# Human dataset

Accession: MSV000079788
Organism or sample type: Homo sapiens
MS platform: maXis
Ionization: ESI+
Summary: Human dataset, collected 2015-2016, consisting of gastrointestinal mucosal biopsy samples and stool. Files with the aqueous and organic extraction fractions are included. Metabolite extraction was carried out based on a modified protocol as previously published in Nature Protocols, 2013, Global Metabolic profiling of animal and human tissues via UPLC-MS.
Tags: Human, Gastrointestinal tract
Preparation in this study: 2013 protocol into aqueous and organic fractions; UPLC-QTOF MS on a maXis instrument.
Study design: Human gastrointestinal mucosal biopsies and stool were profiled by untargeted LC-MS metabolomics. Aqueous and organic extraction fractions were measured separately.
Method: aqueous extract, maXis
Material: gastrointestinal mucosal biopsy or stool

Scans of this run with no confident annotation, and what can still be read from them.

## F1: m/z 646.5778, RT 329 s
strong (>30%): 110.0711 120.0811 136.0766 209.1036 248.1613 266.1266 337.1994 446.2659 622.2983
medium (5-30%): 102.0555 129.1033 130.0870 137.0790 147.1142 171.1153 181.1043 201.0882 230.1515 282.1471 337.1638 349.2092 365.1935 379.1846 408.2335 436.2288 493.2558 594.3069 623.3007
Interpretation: Low-mass fragments fit 130.0870 C6H12NO2+, 120.0811 C8H10N+, 102.0555 C4H8NO2+. Possible markers: 120.0811 (phenylalanine immonium).

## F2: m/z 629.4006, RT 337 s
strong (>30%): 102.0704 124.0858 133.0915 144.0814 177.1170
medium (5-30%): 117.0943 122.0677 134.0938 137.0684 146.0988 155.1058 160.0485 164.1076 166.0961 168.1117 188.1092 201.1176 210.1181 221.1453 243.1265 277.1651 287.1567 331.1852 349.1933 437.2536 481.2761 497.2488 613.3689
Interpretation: Low-mass fragments fit 164.1076 C10H14NO+, 144.0814 C10H10N+.

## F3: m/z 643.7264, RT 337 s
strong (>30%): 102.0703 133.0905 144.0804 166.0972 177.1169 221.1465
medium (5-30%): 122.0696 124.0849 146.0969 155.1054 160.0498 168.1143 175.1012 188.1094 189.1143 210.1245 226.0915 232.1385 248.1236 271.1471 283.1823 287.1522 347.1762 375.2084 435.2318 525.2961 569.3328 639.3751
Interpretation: Low-mass fragments fit 146.0969 C10H12N+, 144.0804 C10H10N+.

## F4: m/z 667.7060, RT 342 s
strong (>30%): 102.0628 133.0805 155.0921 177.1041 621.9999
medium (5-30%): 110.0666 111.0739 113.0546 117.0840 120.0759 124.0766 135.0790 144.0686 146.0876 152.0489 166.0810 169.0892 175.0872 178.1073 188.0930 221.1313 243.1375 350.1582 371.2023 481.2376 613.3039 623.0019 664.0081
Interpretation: Ion formula probably C43H91N2O2+. Some main peaks are unassigned, so the spectrum may be mixed.

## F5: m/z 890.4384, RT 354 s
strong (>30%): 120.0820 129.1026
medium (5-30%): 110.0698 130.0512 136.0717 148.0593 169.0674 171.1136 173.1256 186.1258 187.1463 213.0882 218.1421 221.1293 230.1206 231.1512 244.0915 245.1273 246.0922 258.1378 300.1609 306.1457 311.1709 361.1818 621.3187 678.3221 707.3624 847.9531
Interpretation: Low-mass fragments fit 129.1026 C6H13N2O+.

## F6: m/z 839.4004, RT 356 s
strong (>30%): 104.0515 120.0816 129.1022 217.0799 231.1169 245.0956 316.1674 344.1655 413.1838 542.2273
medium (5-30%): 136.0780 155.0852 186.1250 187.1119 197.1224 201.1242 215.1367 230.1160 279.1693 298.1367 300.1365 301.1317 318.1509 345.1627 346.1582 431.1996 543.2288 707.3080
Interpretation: Low-mass fragments fit 155.0852 C12H11+, 120.0816 C8H10N+. Possible markers: 120.0816 (phenylalanine immonium).

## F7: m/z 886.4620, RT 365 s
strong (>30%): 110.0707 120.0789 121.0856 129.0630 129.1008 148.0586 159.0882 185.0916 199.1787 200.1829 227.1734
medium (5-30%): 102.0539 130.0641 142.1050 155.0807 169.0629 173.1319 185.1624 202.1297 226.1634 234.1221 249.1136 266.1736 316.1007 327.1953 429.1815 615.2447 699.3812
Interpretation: Low-mass fragments fit 173.1319 C13H17+, 121.0856 C5H13O3+, 102.0539 C4H8NO2+.

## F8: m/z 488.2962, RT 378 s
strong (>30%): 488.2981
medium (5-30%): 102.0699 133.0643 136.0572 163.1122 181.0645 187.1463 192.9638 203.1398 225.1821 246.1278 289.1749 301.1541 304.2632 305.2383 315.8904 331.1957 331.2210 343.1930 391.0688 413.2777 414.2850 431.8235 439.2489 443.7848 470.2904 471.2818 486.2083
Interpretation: Ion formula probably C26H43NNaO6+. (p = 0.66).
Assigned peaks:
- 133.0643 = C9H9O+
- 163.1122 = C11H15O+
- 181.0645 = C13H9O+
- 203.1398 = C12H20NaO+
- 225.1821 = C12H26NaO2+
- 246.1278 = C18H16N+
- 289.1749 = C16H26NaO3+
- 304.2632 = C20H34NO+
- 331.2210 = C19H32NaO3+
- 470.2904 = C26H41NNaO5+ (loss of H2O)
- 488.2981 = precursor
